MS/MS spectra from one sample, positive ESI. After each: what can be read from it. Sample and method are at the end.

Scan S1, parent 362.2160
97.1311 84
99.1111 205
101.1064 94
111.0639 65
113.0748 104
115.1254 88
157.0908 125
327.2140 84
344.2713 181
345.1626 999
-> Composition C17H32NO7+; not identified further. A better scan would help confirm this. Some main peaks are unassigned, so the spectrum may be mixed. RT = 3 s

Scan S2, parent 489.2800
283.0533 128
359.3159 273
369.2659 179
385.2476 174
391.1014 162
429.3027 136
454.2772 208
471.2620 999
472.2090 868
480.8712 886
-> No confident match or formula. RT = 8 s

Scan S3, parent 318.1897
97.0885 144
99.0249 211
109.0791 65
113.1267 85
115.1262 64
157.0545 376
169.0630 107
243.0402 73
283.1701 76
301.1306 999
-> Best ion formula, uncertain: C15H28NO6+. A better scan would help confirm this. Some main peaks are unassigned, so the spectrum may be mixed. RT = 12 s

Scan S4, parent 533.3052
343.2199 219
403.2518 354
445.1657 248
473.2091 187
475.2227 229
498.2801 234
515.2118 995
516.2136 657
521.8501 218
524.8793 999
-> Best ion formula, uncertain: C28H46NaO8+. A better scan would help confirm this. Some main peaks are unassigned, so the spectrum may be mixed. RT = 14 s

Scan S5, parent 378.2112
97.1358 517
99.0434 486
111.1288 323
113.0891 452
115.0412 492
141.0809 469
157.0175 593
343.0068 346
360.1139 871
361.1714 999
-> By mass alone: 99.0434 C5H7O2+. RT = 45 s

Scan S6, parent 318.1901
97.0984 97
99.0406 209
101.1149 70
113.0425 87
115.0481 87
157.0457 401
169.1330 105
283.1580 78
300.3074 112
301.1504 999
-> Composition C15H28NO6+; not identified further. A better scan would help confirm this. RT = 47 s

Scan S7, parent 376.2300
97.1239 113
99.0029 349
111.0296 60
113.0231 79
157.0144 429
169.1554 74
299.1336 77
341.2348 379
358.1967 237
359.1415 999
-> By mass alone: 113.0231 C5H5O3+. RT = 59 s

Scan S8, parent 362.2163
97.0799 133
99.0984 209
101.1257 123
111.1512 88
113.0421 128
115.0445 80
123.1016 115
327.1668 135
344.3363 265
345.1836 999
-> Composition C17H32NO7+; not identified further. A better scan would help confirm this. Some main peaks are unassigned, so the spectrum may be mixed. RT = 63 s

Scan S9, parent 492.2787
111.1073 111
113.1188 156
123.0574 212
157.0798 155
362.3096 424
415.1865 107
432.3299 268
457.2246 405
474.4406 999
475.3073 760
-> Composition C23H42NO10+; not identified further. A better scan would help confirm this. Some main peaks are unassigned, so the spectrum may be mixed. RT = 67 s

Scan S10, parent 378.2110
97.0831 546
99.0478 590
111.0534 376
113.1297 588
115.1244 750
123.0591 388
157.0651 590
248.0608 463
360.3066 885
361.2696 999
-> Best ion formula, uncertain: C17H32NO8+. A better scan would help confirm this. Some main peaks are unassigned, so the spectrum may be mixed. RT = 84 s

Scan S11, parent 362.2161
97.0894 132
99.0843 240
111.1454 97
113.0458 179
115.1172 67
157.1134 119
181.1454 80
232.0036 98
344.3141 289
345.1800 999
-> Composition C17H32NO7+; not identified further. A better scan would help confirm this. RT = 84 s

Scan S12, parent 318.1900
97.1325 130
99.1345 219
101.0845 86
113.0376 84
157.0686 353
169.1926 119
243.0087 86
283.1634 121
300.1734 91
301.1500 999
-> Composition C15H28NO6+; not identified further. A better scan would help confirm this. RT = 86 s

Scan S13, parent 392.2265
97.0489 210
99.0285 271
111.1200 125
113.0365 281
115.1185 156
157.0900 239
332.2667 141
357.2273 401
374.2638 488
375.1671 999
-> Not annotated. RT = 99 s

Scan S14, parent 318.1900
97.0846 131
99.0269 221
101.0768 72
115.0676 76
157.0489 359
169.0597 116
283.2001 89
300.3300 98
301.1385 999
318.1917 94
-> Composition C15H28NO6+; not identified further. A better scan would help confirm this. Some main peaks are unassigned, so the spectrum may be mixed. RT = 111 s

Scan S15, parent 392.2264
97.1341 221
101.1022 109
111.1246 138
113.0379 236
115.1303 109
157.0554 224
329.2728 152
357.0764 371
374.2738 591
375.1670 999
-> By mass alone: 113.0379 C9H5+. RT = 121 s

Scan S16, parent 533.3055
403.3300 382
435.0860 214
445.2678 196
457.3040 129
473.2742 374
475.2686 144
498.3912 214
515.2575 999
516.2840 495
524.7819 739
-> Best ion formula, uncertain: C28H46NaO8+. A better scan would help confirm this. RT = 123 s

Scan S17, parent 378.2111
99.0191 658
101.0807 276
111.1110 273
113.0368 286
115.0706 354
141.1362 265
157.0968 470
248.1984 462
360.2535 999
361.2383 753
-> By mass alone: 157.0968 C7H13N2O2+, 99.0191 C3H3N2O2+. RT = 126 s

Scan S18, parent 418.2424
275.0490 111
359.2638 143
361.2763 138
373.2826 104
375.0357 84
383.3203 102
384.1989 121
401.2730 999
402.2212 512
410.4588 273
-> Best ion formula, uncertain: C20H36NO8+. A better scan would help confirm this. Some main peaks are unassigned, so the spectrum may be mixed. RT = 131 s

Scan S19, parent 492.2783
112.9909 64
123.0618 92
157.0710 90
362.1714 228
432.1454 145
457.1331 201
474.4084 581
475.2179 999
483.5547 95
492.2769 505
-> Composition C23H42NO10+; not identified further. A better scan would help confirm this. Some main peaks are unassigned, so the spectrum may be mixed. RT = 132 s

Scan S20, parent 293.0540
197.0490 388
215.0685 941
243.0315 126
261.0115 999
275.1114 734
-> Likely inorganic or metal-containing ion. A better scan would help confirm this. RT = 142 s

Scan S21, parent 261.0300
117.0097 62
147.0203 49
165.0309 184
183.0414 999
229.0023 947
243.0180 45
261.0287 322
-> Likely metal adduct ion. RT = 143 s

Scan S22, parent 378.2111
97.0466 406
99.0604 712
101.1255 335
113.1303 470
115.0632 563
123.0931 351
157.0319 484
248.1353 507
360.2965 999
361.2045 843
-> No confident match or formula. RT = 149 s

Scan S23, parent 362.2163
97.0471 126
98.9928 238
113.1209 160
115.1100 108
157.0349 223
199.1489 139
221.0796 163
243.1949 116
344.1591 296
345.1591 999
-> Composition C17H32NO7+; not identified further. A better scan would help confirm this. Some main peaks are unassigned, so the spectrum may be mixed. RT = 149 s

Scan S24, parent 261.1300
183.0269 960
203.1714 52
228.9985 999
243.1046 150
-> Best ion formula, uncertain: C10H22NaO6+. Another ion of the same compound would help confirm this. RT = 155 s

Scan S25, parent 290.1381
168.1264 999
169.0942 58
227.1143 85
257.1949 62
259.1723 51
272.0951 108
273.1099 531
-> Best ion formula, uncertain: C16H20NO4+. A better scan would help confirm this. RT = 156 s

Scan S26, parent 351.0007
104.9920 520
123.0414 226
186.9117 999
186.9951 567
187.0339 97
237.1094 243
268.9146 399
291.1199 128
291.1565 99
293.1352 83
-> Probably not a sample metabolite as such: salt cluster ion, C8H12O8Na5+. A better scan would help confirm this. RT = 162 s

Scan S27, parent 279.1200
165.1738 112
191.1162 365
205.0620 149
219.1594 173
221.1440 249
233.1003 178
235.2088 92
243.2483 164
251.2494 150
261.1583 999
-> Best ion formula, uncertain: C13H20NaO5+. A better scan would help confirm this. RT = 169 s

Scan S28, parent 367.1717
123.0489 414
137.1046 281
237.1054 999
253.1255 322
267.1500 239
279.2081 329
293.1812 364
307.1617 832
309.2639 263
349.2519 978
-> Best ion formula, uncertain: C17H28NaO7+. A better scan would help confirm this. Some main peaks are unassigned, so the spectrum may be mixed. RT = 170 s

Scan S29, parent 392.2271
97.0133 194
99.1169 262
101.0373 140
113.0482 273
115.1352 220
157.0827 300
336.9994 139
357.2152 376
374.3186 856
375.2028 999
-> By mass alone: 99.1169 C7H15+. RT = 178 s

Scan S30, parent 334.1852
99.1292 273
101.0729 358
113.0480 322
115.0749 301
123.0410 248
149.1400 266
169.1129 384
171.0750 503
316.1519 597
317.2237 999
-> Composition C15H28NO7+; not identified further. A better scan would help confirm this. RT = 180 s

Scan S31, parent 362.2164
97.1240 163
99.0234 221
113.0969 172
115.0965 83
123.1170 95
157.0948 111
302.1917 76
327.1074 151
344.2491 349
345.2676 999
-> Composition C17H32NO7+; not identified further. A better scan would help confirm this. RT = 181 s

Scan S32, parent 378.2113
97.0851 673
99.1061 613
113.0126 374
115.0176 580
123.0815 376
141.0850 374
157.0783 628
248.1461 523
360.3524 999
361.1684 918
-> Best ion formula, uncertain: C17H32NO8+. A better scan would help confirm this. RT = 188 s

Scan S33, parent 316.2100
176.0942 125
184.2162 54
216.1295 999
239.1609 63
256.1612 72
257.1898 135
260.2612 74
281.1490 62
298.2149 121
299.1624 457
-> Best ion formula, uncertain: C16H30NO5+. A better scan would help confirm this. RT = 189 s

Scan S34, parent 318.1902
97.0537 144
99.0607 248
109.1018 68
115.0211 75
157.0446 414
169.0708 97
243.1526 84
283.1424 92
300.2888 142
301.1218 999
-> Composition C15H28NO6+; not identified further. A better scan would help confirm this. Some main peaks are unassigned, so the spectrum may be mixed. RT = 194 s

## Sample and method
Instrument: LTQ Velos ETD
Run type: pooled QC
Method: LC-MS/MS lipidomics positive mode
Data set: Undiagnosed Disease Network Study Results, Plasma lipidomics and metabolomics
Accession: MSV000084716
